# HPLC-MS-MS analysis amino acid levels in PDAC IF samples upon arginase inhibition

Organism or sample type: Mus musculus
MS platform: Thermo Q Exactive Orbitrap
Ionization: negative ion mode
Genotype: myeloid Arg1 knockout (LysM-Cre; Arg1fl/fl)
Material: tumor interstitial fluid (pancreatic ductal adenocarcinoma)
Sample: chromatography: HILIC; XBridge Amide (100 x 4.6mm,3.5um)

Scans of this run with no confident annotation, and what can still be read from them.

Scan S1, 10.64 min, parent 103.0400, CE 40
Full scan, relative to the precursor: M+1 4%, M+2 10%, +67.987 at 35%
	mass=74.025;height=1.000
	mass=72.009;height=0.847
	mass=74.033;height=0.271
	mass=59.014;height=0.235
Likely formula C4H8O3 ([M-H]-, ion C4H7O3-). Some main peaks are unassigned, so the spectrum may be mixed.

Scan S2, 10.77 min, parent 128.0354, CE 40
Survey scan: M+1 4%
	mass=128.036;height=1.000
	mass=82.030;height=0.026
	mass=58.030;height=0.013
Neutral losses: CH2O2 to 82.030. Composition C5H6NO3-; not identified further. A better scan would help confirm this.

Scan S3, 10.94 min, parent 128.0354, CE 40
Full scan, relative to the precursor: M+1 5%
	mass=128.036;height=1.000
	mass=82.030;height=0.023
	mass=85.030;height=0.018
Neutral losses: HNCO to 85.030, CH2O2 to 82.030. Composition C5H6NO3-; not identified further. A better scan would help confirm this.

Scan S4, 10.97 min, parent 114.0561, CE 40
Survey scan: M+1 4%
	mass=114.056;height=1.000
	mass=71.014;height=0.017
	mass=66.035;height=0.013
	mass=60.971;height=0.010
Fragment formulas: 71.014 C3H3O2-, 66.035 C4H4N-. Likely formula C5H9NO2 ([M-H]-, ion C5H8NO2-).

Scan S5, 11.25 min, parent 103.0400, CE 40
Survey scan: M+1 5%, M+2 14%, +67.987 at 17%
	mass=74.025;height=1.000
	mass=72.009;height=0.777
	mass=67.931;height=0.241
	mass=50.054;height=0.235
Likely formula C4H8O3 ([M-H]-, ion C4H7O3-). Some main peaks are unassigned, so the spectrum may be mixed.

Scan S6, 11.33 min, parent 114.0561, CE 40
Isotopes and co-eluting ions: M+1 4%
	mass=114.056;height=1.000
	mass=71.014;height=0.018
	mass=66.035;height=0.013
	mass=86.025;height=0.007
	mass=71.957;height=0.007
Neutral losses: C2H4 to 86.025. Likely formula C5H9NO2 ([M-H]-, ion C5H8NO2-).

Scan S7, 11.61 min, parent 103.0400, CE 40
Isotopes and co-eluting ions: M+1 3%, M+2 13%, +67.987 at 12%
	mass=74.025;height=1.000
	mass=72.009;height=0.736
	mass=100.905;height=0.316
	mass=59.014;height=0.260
Likely formula C4H8O3 ([M-H]-, ion C4H7O3-). Some main peaks are unassigned, so the spectrum may be mixed.

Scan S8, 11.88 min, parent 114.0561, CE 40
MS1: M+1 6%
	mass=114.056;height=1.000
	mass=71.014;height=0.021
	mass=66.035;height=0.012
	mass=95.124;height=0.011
Fragments: 71.014 C3H3O2-, 66.035 C4H4N-. Likely formula C5H9NO2 ([M-H]-, ion C5H8NO2-).
Structure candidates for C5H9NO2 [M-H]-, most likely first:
2-aminocyclobutane-1-carboxylic acid, NC1CCC1C(=O)O 4%
5-iminopent-2-ene-1,3-diol, N=CCC(O)=CCO 3%
2,3-dimethylaziridine-2-carboxylic acid, CC1NC1(C)C(=O)O (in silico) 3%
something else 90%

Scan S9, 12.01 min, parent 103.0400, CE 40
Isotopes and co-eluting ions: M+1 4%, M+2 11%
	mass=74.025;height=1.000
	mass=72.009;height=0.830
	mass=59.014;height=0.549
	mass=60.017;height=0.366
Likely formula C4H8O3 ([M-H]-, ion C4H7O3-). Some main peaks are unassigned, so the spectrum may be mixed.

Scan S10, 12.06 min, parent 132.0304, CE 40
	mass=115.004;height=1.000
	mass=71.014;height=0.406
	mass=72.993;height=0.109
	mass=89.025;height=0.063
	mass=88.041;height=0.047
Neutral losses: NH3 to 115.004. By mass alone: 115.004 C4H3O4-, 89.025 C3H5O3-, 72.993 C2HO3-, 71.014 C3H3O2-. The spectrum may be mixed.

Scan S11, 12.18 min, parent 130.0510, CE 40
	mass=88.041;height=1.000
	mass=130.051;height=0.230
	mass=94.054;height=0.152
Neutral losses: C2H2O to 88.041. Composition C5H8NO3-; not identified further. A better scan would help confirm this. The spectrum may be mixed.

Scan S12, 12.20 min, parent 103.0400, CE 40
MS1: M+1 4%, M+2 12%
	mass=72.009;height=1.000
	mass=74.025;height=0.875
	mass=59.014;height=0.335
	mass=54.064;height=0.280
Likely formula C4H8O3 ([M-H]-, ion C4H7O3-). Some main peaks are unassigned, so the spectrum may be mixed.

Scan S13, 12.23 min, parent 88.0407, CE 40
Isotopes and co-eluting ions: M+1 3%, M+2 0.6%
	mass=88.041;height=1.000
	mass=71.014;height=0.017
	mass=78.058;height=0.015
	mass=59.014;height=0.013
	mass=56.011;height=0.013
Neutral losses: NH3 to 71.014. Likely formula C3H7NO2 ([M-H]-, ion C3H6NO2-).
Structure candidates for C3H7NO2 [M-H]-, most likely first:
beta-Alanine, NCCC(=O)O 41%
something else 59%

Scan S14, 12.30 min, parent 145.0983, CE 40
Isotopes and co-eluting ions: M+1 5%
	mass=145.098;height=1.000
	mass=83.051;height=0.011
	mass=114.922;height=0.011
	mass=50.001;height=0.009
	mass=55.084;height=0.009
Ion formula probably C6H13N2O2-.

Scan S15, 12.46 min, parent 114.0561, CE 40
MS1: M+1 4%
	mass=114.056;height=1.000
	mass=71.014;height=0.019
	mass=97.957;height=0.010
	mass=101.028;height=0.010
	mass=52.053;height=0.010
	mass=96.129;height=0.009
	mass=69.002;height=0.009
Composition C5H8NO2-; not identified further. A better scan would help confirm this.

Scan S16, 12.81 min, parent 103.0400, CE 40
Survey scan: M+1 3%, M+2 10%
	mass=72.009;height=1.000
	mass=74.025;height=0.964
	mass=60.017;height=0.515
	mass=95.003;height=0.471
Composition C4H7O3-; not identified further. Some main peaks are unassigned, so the spectrum may be mixed.

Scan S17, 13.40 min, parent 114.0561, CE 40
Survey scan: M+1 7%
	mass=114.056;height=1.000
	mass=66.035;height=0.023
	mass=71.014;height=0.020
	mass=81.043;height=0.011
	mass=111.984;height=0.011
Likely formula C5H9NO2 ([M-H]-, ion C5H8NO2-).

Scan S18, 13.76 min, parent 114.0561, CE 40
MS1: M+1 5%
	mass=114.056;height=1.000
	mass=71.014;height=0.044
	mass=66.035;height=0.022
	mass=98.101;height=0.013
Likely formula C5H9NO2 ([M-H]-, ion C5H8NO2-).

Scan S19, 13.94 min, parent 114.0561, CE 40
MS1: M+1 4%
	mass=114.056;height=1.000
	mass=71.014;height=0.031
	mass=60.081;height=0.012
Likely formula C5H9NO2 ([M-H]-, ion C5H8NO2-). A better scan would help confirm this.

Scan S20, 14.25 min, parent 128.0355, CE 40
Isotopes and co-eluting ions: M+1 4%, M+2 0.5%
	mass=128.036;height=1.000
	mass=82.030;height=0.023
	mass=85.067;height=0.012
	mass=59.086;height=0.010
Neutral losses: CH2O2 to 82.030. Ion formula probably C5H6NO3-.

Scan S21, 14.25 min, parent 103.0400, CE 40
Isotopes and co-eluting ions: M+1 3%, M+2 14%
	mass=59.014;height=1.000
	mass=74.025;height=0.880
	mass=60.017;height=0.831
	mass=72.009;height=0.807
Likely formula C4H8O3 ([M-H]-, ion C4H7O3-). Some main peaks are unassigned, so the spectrum may be mixed.

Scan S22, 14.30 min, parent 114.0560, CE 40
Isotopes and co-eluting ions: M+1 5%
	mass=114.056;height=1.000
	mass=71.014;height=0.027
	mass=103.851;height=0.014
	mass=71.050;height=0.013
Neutral losses: HNCO to 71.050. Fragment formulas: 71.050 C4H7O-, 71.014 C3H3O2-. Likely formula C5H9NO2 ([M-H]-, ion C5H8NO2-).
